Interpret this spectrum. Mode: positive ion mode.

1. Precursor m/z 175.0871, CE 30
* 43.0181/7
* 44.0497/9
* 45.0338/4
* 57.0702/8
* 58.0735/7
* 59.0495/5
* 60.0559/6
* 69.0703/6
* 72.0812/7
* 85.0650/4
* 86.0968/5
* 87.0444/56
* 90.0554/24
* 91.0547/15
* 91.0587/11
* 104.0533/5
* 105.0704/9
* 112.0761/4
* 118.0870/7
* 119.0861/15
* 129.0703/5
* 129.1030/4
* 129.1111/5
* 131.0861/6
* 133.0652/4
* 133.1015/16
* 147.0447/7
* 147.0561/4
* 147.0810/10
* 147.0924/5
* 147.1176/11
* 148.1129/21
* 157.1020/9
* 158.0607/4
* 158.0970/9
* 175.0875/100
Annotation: Ion formula C10H11N2O+; adduct and structure open. This scan alone may not settle the call.

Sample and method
Acquired on: Thermo Orbitrap Exploris 480
Extract: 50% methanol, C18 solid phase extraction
Clinical group: healthy control
Material: feces
Sample metadata: sample source: Fecal sample; chromatography: Reversed phase; CORTECS UPLC T3 (50 x 2.1mm, 1.6um); condition: Control
Study: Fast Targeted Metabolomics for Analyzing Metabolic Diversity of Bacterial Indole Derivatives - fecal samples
